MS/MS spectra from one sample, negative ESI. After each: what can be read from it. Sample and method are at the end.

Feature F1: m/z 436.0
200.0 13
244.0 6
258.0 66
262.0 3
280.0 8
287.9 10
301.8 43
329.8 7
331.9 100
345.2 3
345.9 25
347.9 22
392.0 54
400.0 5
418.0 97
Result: Likely inorganic or metal-containing ion. Confidence 0.65. Elutes at 799 s. Energy setting: 35.

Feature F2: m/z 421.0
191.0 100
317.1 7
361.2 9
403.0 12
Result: Likely inorganic or metal-containing ion. A better scan would help confirm this. Confidence 0.78. Elutes at 815 s. Energy setting: 35.

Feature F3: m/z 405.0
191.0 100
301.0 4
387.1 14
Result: Likely inorganic or metal-containing ion. Confidence 0.65. Elutes at 816 s. Energy setting: 35.

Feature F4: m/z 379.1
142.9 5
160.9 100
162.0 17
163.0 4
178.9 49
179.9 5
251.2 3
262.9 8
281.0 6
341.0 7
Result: Likely inorganic or metal-containing ion. Confidence 0.65. Elutes at 834 s. Energy setting: 35.

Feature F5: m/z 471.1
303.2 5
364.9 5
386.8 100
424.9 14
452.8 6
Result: Likely inorganic or metal-containing ion. Confidence 0.65. Elutes at 678 s. Energy setting: 35.

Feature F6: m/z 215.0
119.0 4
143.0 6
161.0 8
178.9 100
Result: Likely inorganic or metal-containing ion. Confidence 0.65. Elutes at 703 s. Energy setting: 35.

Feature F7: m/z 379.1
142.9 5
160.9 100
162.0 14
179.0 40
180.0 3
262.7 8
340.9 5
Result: Likely inorganic or metal-containing ion. Confidence 0.65. Elutes at 706 s. Energy setting: 35.

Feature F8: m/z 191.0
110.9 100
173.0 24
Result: Likely inorganic or metal-containing ion. Confidence 0.80. Elutes at 809 s. Energy setting: 35.

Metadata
Listed for the study as a whole: food metagenome, blank sample
Acquired on: LTQ-FT (Thermo Fisher Scientific)
Sample metadata: organism: food metagenome; food: Yogurt
Dataset: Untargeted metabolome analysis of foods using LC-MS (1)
